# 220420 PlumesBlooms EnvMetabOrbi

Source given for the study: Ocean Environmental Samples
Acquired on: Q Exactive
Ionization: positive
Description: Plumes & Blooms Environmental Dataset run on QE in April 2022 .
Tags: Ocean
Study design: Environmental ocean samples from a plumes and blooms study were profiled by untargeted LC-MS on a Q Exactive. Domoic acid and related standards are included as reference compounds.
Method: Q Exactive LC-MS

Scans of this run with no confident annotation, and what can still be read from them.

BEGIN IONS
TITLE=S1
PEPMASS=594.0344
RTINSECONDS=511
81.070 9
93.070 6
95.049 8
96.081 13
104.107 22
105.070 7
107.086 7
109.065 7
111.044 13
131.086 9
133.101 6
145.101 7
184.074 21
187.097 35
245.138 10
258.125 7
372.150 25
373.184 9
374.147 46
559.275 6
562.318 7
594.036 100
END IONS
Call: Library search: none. No formula scored well. Small ions: 131.086 C10H11+, 111.044 C6H7O2+, 109.065 C7H9O+, 107.086 C8H11+, 105.070 C8H9+, 104.107 C5H14NO+, 96.081 C6H10N+, 95.049 C6H7O+, 93.070 C7H9+, 81.070 C6H9+.

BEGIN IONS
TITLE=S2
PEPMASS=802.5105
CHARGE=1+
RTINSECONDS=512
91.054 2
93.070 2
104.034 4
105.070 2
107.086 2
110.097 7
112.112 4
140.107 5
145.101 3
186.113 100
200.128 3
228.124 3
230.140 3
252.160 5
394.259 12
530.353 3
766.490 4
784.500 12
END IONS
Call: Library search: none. No formula scored well. Precursor loses H2O to 784.500. Small ions: 140.107 C8H14NO+, 110.097 C7H12N+.

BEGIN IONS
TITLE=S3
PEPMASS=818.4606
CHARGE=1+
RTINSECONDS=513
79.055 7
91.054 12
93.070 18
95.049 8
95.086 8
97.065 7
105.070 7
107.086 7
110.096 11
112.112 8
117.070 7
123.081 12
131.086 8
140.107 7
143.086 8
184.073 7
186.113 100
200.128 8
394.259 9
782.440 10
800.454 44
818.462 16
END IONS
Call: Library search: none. No formula scored well. Small ions: 143.086 C11H11+, 140.107 C8H14NO+, 131.086 C10H11+, 123.081 C8H11O+, 117.070 C9H9+, 112.112 C7H14N+, 110.096 C7H12N+, 107.086 C8H11+, 105.070 C8H9+, 97.065 C6H9O+, 95.086 C7H11+, 95.049 C6H7O+, 93.070 C7H9+, 91.054 C7H7+, 79.055 C6H7+.

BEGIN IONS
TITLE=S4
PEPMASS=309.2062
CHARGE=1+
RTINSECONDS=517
81.070 84 C6H9+
95.086 67 C7H11+
97.065 61 C6H9O+
107.086 96 C8H11+
109.065 77 C7H9O+
109.101 64 C8H13+
113.096 57 C7H13O+
119.086 63 C9H11+
121.102 56 C9H13+
123.080 52 C8H11O+
133.101 62
145.102 58
155.107 100 C9H15O2+
171.117 56
189.128 62 C13H17O+
231.138 73 C15H19O2+
249.149 76 C15H21O3+
259.134 60
273.185 58 C18H25O2+
277.144 79
291.160 90
291.196 87 C18H27O3+
END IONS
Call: Tentative composition C18H29O4+. Estimated probability 0.85.

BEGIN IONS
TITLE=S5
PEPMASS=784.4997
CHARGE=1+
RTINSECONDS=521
79.055 15 C6H7+
81.070 9 C6H9+
91.054 18 C7H7+
93.070 19 C7H9+
95.049 8 C6H7O+
95.086 15 C7H11+
105.070 16 C8H9+
107.086 14 C8H11+
110.097 17 C7H12N+
112.112 15 C7H14N+
117.070 13 C9H9+
119.086 9 C9H11+
131.086 11 C10H11+
135.081 10 C9H11O+
140.107 13 C8H14NO+
145.101 8
186.113 100 C9H16NO3+
289.217 9 C19H29O2+
394.259 9 C22H36NO5+
748.481 13 C45H66NO8+
766.491 69 C45H68NO9+
784.499 27 C45H70NO10+ precursor
END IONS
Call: Tentative composition C45H70NO10+. Estimated probability 0.65.

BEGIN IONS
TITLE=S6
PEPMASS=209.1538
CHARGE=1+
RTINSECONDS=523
83.049 1 C5H7O+
93.070 3 C7H9+
95.085 1 C7H11+
107.086 4 C8H11+
109.101 1 C8H13+
111.080 1 C7H11O+
121.065 2 C8H9O+
121.101 3 C9H13+
125.096 3 C8H13O+
131.086 1 C10H11+
133.101 2
135.081 3 C9H11O+
135.117 2 C10H15+
149.060 12
149.096 4 C10H13O+
149.133 4 C11H17+
153.091 10 C9H13O2+
173.132 2 C13H17+
177.091 1
191.107 1
191.143 3 C13H19O+
209.154 100 C13H21O2+ precursor
END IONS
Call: The ion is C13H21O2+. Possibly formed in the source. Estimated probability 1.00.

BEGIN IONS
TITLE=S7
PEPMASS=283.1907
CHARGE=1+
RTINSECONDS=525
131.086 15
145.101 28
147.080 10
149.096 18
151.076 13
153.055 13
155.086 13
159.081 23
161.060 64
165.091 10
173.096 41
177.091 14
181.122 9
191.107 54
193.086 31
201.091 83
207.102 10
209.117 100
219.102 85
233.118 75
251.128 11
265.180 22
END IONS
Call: Tentative composition C16H27O4+. Much of the strong signal is not assigned to this ion.

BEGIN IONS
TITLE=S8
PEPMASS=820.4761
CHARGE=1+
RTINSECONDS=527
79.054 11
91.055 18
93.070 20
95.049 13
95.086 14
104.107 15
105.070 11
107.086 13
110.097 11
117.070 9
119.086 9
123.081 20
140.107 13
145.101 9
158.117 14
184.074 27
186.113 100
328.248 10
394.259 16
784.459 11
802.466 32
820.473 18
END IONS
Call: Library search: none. No formula scored well. Precursor loses H2O to 802.466. Small ions: 158.117 C8H16NO2+, 140.107 C8H14NO+, 123.081 C8H11O+, 119.086 C9H11+, 117.070 C9H9+, 110.097 C7H12N+, 107.086 C8H11+, 105.070 C8H9+, 104.107 C5H14NO+, 95.086 C7H11+, 95.049 C6H7O+, 93.070 C7H9+, 91.055 C7H7+, 79.054 C6H7+.

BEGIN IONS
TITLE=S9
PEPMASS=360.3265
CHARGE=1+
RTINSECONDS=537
81.070 4
82.065 16 C5H8N+
91.054 5 C7H7+
93.070 6 C7H9+
95.086 3
105.070 5 C8H9+
107.086 7 C8H11+
109.101 3
121.101 3
135.117 5 C10H15+
143.086 3
145.101 18
163.112 7 C11H15O+
168.066 7
180.066 4
198.076 6
215.144 4
233.154 4
311.185 4
328.300 100 C23H38N+
343.191 4
360.327 3 C24H42NO+ precursor
END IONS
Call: Tentative composition C24H42NO+. Estimated probability 0.81.

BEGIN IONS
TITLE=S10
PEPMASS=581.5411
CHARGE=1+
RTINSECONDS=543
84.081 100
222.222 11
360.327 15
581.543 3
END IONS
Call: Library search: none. Tentative formulas, best first: C39H69N2O+ (100% of fragment height). If right, neutral C39H68N2O, [M+H]+. Under C39H69N2O+: main product ions: 360.327 C24H42NO+, 222.222 C15H28N+, 84.081 C5H10N+.

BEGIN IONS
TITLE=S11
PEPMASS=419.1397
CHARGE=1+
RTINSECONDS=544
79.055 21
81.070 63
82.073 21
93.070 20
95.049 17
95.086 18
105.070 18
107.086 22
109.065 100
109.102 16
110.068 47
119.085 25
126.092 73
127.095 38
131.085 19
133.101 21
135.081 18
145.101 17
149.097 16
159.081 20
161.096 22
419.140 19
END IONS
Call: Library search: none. No formula scored well. Small ions: 149.097 C10H13O+, 135.081 C9H11O+, 131.085 C10H11+, 126.092 C7H12NO+, 119.085 C9H11+, 109.102 C8H13+, 109.065 C7H9O+, 107.086 C8H11+, 105.070 C8H9+, 95.086 C7H11+, 95.049 C6H7O+, 93.070 C7H9+, 81.070 C6H9+, 79.055 C6H7+.

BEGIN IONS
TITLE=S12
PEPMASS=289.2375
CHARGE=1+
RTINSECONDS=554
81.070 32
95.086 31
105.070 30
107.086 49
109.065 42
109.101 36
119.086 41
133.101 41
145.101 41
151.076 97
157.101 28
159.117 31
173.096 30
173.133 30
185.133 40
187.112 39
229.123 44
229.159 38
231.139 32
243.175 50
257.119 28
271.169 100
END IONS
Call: Tentative composition C16H33O4+. This ion alone may not settle the call.

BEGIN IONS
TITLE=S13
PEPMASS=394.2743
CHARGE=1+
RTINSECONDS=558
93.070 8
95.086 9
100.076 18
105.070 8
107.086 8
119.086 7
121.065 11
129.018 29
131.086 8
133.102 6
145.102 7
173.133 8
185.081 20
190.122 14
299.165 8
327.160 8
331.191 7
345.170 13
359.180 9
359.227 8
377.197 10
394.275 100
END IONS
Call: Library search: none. No formula scored well. Small ions: 173.133 C13H17+, 131.086 C10H11+, 129.018 C5H5O4+, 121.065 C8H9O+, 119.086 C9H11+, 107.086 C8H11+, 105.070 C8H9+, 100.076 C5H10NO+, 95.086 C7H11+, 93.070 C7H9+.

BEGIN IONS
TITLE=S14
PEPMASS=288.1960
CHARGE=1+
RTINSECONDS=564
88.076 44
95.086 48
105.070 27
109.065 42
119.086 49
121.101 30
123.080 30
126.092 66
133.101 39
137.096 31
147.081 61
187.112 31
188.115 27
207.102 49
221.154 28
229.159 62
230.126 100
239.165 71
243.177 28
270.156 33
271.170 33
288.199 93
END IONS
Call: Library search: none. No formula scored well. Precursor loses NH3 to 271.170. Small ions: 137.096 C9H13O+, 126.092 C7H12NO+, 123.080 C8H11O+, 121.101 C9H13+, 119.086 C9H11+, 109.065 C7H9O+, 105.070 C8H9+, 95.086 C7H11+, 88.076 C4H10NO+.

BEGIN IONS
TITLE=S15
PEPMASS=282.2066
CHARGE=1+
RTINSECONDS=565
107.086 4 C8H11+
119.086 8 C9H11+
121.101 7 C9H13+
131.086 14 C10H11+
133.101 6
135.117 7 C10H15+
149.096 7 C10H13O+
159.117 52
161.133 29 C12H17+
163.112 5 C11H15O+
177.091 8
177.127 8 C12H17O+
187.112 13 C13H15O+
190.099 5
191.143 14 C13H19O+
204.115 6
205.123 68 C13H17O2+
219.138 100 C14H19O2+
219.174 7 C15H23O+
247.170 13 C16H23O2+
250.153 6
265.180 5 C16H25O3+
END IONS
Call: Likely formula C16H24O3 ([M+NH4]+, ion C16H28NO3+). Estimated probability 0.81.

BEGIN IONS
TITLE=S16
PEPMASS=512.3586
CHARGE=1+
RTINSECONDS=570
81.070 6 C6H9+
86.097 4 C5H12N+
93.070 5 C7H9+
95.086 5 C7H11+
104.107 100 C5H14NO+
107.086 6 C8H11+
109.101 4 C8H13+
110.097 11 C7H12N+
119.086 4 C9H11+
121.101 5 C9H13+
132.102 19 C6H14NO2+
133.101 5
178.108 6 C7H16NO4+
184.074 6
259.170 16 C17H23O2+
302.125 12
316.141 5
396.205 7
412.218 5
414.215 51
494.379 5
512.359 86 C28H50NO7+ precursor
END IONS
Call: [M+H]+ of C28H49NO7; a weak lead is LDGCC 18:3, CCC=CCC=CCC=CCCCCCCCC(=O)OCC(O)COC(OCC[N+](C)(C)C)C(=O)[O-] or something close to it. Estimated probability 0.68.
Ranked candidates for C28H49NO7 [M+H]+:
  LDGCC 18:3, CCC=CCC=CCC=CCCCCCCCC(=O)OCC(O)COC(OCC[N+](C)(C)C)C(=O)[O-] 0.68
  not listed 0.32

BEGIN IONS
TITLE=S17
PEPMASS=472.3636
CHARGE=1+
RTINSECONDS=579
81.070 11 C6H9+
93.070 12 C7H9+
95.049 11 C6H7O+
95.086 16 C7H11+
105.070 12 C8H9+
107.086 13 C8H11+
109.065 9 C7H9O+
109.101 11 C8H13+
119.086 19 C9H11+
121.101 10 C9H13+
133.101 12
145.101 9
147.117 9 C11H15+
157.101 10 C12H13+
161.133 44 C12H17+
185.132 13 C14H17+
203.143 22 C14H19O+
213.164 9 C16H21+
236.150 13 C10H22NO5+
273.186 11
291.197 13
472.364 100 C26H50NO6+ precursor
END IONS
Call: Tentative composition C26H50NO6+. The call may need more than this one scan. Estimated probability 0.63.

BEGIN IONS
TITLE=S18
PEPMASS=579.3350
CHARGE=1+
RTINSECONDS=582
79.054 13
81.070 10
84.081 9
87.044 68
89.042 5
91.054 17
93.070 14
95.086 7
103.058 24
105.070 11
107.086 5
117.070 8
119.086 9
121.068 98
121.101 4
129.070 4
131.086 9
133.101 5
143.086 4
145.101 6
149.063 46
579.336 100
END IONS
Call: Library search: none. Tentative formulas, best first: C32H51O7S+ (96% of fragment height). If right, neutral C32H50O7S, [M+H]+. Under C32H51O7S+: fragments: 149.063 C6H13O2S+, 131.086 C10H11+, 129.070 C10H9+, 121.101 C9H13+, 121.068 C5H13OS+, 119.086 C9H11+, 117.070 C9H9+, 107.086 C8H11+, 105.070 C8H9+, 103.058 C5H11S+, 95.086 C7H11+, 93.070 C7H9+, 91.054 C7H7+, 89.042 C4H9S+, 87.044 C4H7O2+, 81.070 C6H9+, 79.054 C6H7+.

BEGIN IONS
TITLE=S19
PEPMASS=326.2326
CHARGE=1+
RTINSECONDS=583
83.086 35 C6H11+
95.086 12 C7H11+
107.049 12 C7H7O+
107.086 12 C8H11+
109.065 14 C7H9O+
109.101 12 C8H13+
116.053 12
125.133 27 C9H17+
137.096 27 C9H13O+
143.143 100 C9H19O+
155.107 20 C9H15O2+
165.091 11 C10H13O2+
179.070 19 C10H11O3+
179.107 21 C11H15O2+
193.086 27
207.102 32
235.132 12
277.180 15 C17H25O3+
291.160 12
291.195 32 C18H27O3+
309.170 13
326.232 21 C18H32NO4+ precursor
END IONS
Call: Tentative composition C18H32NO4+. Estimated probability 0.82.

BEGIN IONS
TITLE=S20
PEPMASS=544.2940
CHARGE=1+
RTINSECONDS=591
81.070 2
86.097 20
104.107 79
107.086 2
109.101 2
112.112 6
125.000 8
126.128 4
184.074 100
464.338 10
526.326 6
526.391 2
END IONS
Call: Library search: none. Tentative formulas, best first: C27H46NO8S+ (84% of fragment height). Under C27H46NO8S+: peaks explained: 464.338 C27H46NO5+, 126.128 C8H16N+, 112.112 C7H14N+, 104.107 C5H14NO+, 86.097 C5H12N+.

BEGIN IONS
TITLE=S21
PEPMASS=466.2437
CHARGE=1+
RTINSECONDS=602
79.054 11 C6H7+
91.054 10 C7H7+
93.070 100 C7H9+
95.049 6 C6H7O+
95.086 6 C7H11+
97.065 26 C6H9O+
121.065 20 C8H9O+
139.075 43 C8H11O2+
155.086 6 C12H11+
159.081 4 C11H11O+
173.096 12 C12H13O+
201.091 18 C13H13O2+
219.101 6 C13H15O3+
233.115 5
251.145 6
279.138 6
293.154 8
297.149 5
311.165 7
321.148 5 C21H21O3+
329.175 5 C20H25O4+
339.159 6 C21H23O4+
END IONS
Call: Likely formula C24H32O8 ([M+NH4]+, ion C24H36NO8+). Estimated probability 0.79.

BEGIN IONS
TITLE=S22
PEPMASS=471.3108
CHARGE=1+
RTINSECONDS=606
81.070 42 C6H9+
83.049 44 C5H7O+
93.070 37 C7H9+
95.049 38 C6H7O+
95.086 44 C7H11+
105.070 29 C8H9+
107.086 55 C8H11+
109.065 35 C7H9O+
109.101 92 C8H13+
119.086 38 C9H11+
121.101 50 C9H13+
123.117 29 C9H15+
133.101 36
135.117 31 C10H15+
145.101 38
155.070 40 C8H11O3+
159.117 36 C12H15+
161.133 29 C12H17+
171.117 27 C13H15+
322.210 64
390.273 100
408.283 77
END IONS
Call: Tentative composition C29H43O5+. The call may need more than this one scan. Estimated probability 0.77.
